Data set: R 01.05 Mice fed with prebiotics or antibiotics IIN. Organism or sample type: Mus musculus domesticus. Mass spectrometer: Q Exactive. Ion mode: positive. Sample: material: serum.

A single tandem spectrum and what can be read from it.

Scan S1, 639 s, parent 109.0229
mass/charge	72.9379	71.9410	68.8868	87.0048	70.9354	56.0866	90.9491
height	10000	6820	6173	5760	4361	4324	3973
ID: Reads as inorganic or metal-containing ion. A better scan would help confirm this.
